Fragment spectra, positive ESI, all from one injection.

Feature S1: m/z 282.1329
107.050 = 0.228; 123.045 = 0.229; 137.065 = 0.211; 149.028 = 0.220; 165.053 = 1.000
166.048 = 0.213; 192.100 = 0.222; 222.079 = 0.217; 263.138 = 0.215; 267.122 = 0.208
C14H20NO5+; most likely C14H19NO5 as [M+H]+. No structure assigned. Elutes at 1.5 min.

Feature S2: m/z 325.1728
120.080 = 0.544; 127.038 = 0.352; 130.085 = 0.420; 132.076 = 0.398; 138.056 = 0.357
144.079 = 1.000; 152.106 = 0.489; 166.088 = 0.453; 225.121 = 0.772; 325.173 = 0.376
Formula: undetermined. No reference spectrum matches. Elutes at 1.4 min.

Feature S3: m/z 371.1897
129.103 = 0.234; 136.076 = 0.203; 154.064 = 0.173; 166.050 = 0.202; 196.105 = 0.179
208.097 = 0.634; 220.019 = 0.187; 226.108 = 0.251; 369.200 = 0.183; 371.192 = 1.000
By mass alone: 129.103 C6H13N2O+. Formula: undetermined. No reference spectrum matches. Elutes at 1.5 min.

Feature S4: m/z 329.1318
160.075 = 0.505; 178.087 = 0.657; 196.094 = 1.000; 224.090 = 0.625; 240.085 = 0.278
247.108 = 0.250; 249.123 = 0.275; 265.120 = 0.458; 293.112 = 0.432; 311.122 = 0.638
C14H21N2O7+; most likely C14H20N2O7 as [M+H]+. No structure assigned. Elutes at 0.7 min.
Annotated peaks: 160.075 C10H10NO+ (loss of C4H11NO6); 178.087 C10H12NO2+ (loss of C4H9NO5); 224.090 C11H14NO4+ (loss of C3H7NO3); 240.085 C11H14NO5+ (loss of C3H7NO2); 247.108 C13H15N2O3+ (loss of CH6O4); 249.123 C13H17N2O3+ (loss of CH4O4); 265.120 C13H17N2O4+ (loss of CH2O2 + H2O); 293.112 C14H17N2O5+ (loss of 2 H2O); 311.122 C14H19N2O6+ (loss of H2O)

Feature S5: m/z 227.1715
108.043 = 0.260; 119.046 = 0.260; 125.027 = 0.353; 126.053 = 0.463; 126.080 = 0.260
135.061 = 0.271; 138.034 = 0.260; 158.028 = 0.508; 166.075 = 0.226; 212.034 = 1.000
Formula: undetermined. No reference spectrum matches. Elutes at 2.4 min.

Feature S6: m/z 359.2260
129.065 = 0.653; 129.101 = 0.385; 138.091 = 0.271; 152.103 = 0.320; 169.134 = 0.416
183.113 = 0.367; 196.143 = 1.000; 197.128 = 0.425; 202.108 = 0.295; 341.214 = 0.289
Losses from the precursor: H2O to 341.214. Formula: undetermined. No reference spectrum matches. Elutes at 1.9 min.

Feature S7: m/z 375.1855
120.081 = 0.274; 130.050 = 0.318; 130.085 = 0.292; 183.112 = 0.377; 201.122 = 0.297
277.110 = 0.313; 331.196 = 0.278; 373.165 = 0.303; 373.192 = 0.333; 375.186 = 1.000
C15H27N4O7+; most likely C15H26N4O7 as [M+H]+. No structure assigned. A better scan would help confirm this. Elutes at 0.8 min.
Candidates for C15H26N4O7 [M+H]+, with the chance of each: Asn-Glu-Leu, CC(C)CC(NC(=O)C(CCC(=O)O)NC(=O)C(N)CC(N)=O)C(=O)O 0.11; Asn-Glu-Ile, CCC(C)C(NC(=O)C(CCC(=O)O)NC(=O)C(N)CC(N)=O)C(=O)O 0.07; other 0.82
Annotated peaks: 120.081 C8H10N+; 130.050 C5H8NO3+; 130.085 C6H12NO2+; 183.112 C9H15N2O2+ (loss of C6H12N2O5); 201.122 C9H17N2O3+ (loss of C6H10N2O4); 331.196 C14H27N4O5+ (loss of CO2); 375.186 precursor

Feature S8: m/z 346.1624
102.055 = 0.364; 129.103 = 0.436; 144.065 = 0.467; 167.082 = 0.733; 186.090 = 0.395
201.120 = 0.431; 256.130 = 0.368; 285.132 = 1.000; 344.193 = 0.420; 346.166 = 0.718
Ion formula probably C19H24NO5+. A better scan would help confirm this. Some main peaks are unassigned, so the spectrum may be mixed. Elutes at 1.1 min.

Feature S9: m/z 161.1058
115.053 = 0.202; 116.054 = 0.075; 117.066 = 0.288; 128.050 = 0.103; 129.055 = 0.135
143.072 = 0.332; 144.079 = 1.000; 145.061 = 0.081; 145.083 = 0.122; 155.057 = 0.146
Likely Tryptamine, NCCc1c[nH]c2ccccc12 (C10H12N2, [M+H]+). Likely class: Indoles and derivatives. A better scan would help confirm this. Elutes at 1.4 min.
Candidates for C10H12N2 [M+H]+, with the chance of each: Tryptamine, NCCc1c[nH]c2ccccc12 0.74; other 0.26
Annotated peaks: 115.053 C9H7+ (loss of CH6N2); 144.079 C10H10N+ (loss of NH3)

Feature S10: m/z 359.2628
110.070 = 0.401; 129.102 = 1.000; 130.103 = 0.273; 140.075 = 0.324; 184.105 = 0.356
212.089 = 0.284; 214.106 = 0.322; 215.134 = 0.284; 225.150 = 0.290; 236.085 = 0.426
Ion formula probably C17H35N4O4+. A better scan would help confirm this. Some main peaks are unassigned, so the spectrum may be mixed. Elutes at 0.8 min.

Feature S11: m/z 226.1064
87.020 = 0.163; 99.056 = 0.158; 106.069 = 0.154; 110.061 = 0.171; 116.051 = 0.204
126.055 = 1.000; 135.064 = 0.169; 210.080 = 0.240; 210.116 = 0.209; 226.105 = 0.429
Ion formula probably C11H16NO4+. Some main peaks are unassigned, so the spectrum may be mixed. Elutes at 1.9 min.

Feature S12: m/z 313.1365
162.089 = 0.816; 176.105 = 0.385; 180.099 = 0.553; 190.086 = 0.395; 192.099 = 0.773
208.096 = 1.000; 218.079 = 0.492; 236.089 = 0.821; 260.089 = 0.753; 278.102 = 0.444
Ion formula probably C14H21N2O6+. A better scan would help confirm this. Elutes at 2.3 min.
Annotated peaks: 176.105 C11H14NO+ (loss of C3H7NO5); 190.086 C11H12NO2+ (loss of C3H9NO4); 208.096 C11H14NO3+ (loss of C3H7NO3); 218.079 C12H12NO3+ (loss of C2H9NO3); 236.089 C12H14NO4+ (loss of C2H7NO2); 260.089 C14H14NO4+ (loss of 2 H2O + NH3); 278.102 C14H16NO5+ (loss of H2O + NH3)

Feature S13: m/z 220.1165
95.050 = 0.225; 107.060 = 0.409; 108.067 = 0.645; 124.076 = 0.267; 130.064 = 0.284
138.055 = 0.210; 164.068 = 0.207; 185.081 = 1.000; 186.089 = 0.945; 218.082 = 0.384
Ion formula probably C9H18NO5+. A better scan would help confirm this. Elutes at 0.6 min.

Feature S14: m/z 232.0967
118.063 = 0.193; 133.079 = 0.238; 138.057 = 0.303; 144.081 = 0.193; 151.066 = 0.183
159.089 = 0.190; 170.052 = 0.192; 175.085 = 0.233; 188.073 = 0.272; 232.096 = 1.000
Ion formula probably C13H14NO3+. A better scan would help confirm this. Some main peaks are unassigned, so the spectrum may be mixed. Elutes at 1.8 min.

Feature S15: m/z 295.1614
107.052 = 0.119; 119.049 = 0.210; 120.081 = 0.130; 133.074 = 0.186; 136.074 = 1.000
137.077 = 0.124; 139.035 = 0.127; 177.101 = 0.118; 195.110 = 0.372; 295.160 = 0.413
By mass alone: 120.081 C8H10N+. Formula: undetermined. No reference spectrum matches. Elutes at 2.3 min.

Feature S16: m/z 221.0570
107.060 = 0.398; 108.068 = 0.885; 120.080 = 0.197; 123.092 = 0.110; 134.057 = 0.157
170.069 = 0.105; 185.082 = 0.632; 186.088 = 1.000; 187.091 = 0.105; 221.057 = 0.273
C10H10ClN4+; most likely C10H9ClN4 as [M+H]+. No structure assigned. A better scan would help confirm this. Elutes at 0.7 min.
Annotated peaks: 107.060 C6H7N2+ (loss of C4H3ClN2); 120.080 C8H10N+ (loss of C2ClN3); 185.082 C10H9N4+ (loss of HCl); 221.057 precursor

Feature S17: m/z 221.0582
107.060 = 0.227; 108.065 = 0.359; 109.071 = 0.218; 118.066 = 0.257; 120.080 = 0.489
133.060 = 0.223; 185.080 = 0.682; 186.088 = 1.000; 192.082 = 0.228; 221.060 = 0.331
Ion formula probably C10H10ClN4+. Some main peaks are unassigned, so the spectrum may be mixed. Elutes at 1.3 min.

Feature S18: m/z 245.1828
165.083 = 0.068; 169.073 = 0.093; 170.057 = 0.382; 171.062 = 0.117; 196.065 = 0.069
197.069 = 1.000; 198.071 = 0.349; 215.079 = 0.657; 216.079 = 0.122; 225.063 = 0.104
Formula: undetermined. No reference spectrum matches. Elutes at 2.5 min.

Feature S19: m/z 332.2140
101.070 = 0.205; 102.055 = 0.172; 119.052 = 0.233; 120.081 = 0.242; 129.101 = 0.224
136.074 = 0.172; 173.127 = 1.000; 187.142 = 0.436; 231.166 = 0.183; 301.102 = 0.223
By mass alone: 120.081 C8H10N+, 102.055 C4H8NO2+, 101.070 C4H9N2O+. Formula: undetermined. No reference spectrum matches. Elutes at 2.5 min.

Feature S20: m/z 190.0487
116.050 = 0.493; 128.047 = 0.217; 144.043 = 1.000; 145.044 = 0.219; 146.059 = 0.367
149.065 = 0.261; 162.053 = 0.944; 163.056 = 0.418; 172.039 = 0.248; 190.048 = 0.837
C10H8NO3+; most likely C10H7NO3 as [M+H]+. No structure assigned. Elutes at 1.5 min.

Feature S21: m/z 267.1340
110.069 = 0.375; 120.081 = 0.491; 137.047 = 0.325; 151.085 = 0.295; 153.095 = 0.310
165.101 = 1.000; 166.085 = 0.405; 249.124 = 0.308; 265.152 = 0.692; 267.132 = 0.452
Ion formula probably C13H19N2O4+. Another ion of the same compound would help confirm this. Elutes at 0.9 min.
Annotated peaks: 120.081 C8H10N+ (loss of C5H9NO4); 165.101 C9H13N2O+ (loss of C4H6O3); 166.085 C9H12NO2+ (loss of C4H7NO2); 249.124 C13H17N2O3+ (loss of H2O); 267.132 precursor

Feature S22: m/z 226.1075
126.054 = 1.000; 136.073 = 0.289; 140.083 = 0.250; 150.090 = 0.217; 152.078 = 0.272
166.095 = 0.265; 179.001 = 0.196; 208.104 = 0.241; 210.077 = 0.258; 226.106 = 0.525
Ion formula probably C11H16NO4+. A better scan would help confirm this. Elutes at 1.4 min.

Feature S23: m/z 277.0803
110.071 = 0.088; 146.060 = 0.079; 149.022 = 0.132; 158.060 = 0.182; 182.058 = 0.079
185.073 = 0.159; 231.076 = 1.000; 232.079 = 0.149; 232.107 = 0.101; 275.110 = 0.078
Ion formula probably C13H13N2O5+. A better scan would help confirm this. Elutes at 0.9 min.
Annotated peaks: 146.060 C9H8NO+ (loss of C4H5NO4); 149.022 C8H5O3+ (loss of C5H8N2O2); 158.060 C10H8NO+ (loss of C3H5NO4); 182.058 C12H8NO+ (loss of CH5NO4); 231.076 C12H11N2O3+ (loss of CH2O2)

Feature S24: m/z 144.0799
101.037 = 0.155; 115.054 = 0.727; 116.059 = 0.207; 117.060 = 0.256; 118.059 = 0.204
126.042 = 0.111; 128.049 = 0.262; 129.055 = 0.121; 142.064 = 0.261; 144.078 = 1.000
Formula candidates: C10H10N+ (38% of fragment height). Under C10H10N+: assigned ions: 128.049 C9H6N+, 115.054 C9H7+. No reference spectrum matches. Elutes at 1.4 min.

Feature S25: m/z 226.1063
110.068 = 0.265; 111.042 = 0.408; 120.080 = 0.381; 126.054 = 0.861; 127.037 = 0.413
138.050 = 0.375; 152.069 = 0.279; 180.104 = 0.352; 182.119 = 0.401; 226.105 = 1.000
Ion formula probably C11H16NO4+. Elutes at 0.6 min.

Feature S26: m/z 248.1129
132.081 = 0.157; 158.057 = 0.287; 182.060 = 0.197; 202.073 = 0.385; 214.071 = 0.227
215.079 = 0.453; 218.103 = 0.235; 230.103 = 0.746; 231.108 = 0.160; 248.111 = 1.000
Ion formula probably C11H14N5O2+. A better scan would help confirm this. Elutes at 1.0 min.
Annotated peaks: 132.081 C9H10N+ (loss of C2H4N4O2); 202.073 C9H8N5O+ (loss of C2H6O); 214.071 C10H8N5O+ (loss of CH6O); 218.103 C10H12N5O+ (loss of CH2O); 230.103 C11H12N5O+ (loss of H2O)

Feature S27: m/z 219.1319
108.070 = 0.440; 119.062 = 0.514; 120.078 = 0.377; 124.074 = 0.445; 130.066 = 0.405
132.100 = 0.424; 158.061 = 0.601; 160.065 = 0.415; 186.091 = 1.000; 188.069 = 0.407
Ion formula probably C9H19N2O4+. A better scan would help confirm this. Some main peaks are unassigned, so the spectrum may be mixed. Elutes at 0.6 min.

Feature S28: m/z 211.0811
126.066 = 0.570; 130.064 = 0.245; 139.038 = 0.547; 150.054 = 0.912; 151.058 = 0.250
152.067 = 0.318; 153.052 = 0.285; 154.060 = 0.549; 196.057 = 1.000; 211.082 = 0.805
[M+H]+ of C8H10N4O3; best candidate, uncertain: 1,3,7-trimethyluric acid, Cn1c(=O)c2c(nc(O)n2C)n(C)c1=O. Elutes at 1.5 min.

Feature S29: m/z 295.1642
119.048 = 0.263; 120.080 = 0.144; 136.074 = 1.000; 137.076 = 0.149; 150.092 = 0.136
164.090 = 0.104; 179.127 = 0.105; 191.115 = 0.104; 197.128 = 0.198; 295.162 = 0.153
C15H23N2O4+; most likely C15H22N2O4 as [M+H]+. No structure assigned. Likely class: Carboxylic acids and derivatives. Elutes at 1.7 min.
Annotated peaks: 119.048 C8H7O+ (loss of C7H16N2O3); 120.080 C8H10N+ (loss of C7H13NO4); 136.074 C8H10NO+ (loss of C7H13NO3); 150.092 C9H12NO+ (loss of C6H11NO3); 164.090 C6H14NO4+ (loss of C9H9N); 179.127 C8H19O4+ (loss of C7H4N2); 197.128 C10H17N2O2+ (loss of C5H6O2); 295.162 precursor

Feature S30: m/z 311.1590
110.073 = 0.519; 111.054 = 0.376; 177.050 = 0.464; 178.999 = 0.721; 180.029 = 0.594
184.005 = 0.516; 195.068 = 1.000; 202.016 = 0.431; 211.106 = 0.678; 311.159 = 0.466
Formula: undetermined. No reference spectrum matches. Elutes at 1.3 min.

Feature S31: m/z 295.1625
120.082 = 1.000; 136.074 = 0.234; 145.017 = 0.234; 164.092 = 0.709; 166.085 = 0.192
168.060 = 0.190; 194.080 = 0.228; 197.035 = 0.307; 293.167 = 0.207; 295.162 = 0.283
Ion formula probably C15H23N2O4+. A better scan would help confirm this. Elutes at 1.2 min.

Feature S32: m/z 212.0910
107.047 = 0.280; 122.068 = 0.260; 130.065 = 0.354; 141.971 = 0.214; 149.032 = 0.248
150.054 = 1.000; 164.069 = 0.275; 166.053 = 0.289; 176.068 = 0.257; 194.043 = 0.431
C10H14NO4+; most likely C10H13NO4 as [M+H]+. No structure assigned. Some main peaks are unassigned, so the spectrum may be mixed. Elutes at 1.3 min.

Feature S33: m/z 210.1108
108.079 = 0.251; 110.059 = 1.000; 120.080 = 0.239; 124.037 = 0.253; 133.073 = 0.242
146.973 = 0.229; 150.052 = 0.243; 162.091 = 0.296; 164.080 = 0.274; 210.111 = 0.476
The ion is C11H16NO3+. A better scan would help confirm this. Some main peaks are unassigned, so the spectrum may be mixed. Elutes at 0.6 min.

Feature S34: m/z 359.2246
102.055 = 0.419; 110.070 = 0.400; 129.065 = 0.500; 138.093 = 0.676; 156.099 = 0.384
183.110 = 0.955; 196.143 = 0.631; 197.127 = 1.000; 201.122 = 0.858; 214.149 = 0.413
By mass alone: 102.055 C4H8NO2+. Formula: undetermined. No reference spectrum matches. Elutes at 2.5 min.

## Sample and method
Organisms in the study include: Homo sapiens, Rattus norvegicus
MS platform: maXis
Preparation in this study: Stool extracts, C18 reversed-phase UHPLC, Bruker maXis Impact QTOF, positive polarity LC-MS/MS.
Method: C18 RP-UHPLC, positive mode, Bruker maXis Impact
Material: stool
Project: Global Stool Dataset - C18-LC-MS/MS Positive polarity
MassIVE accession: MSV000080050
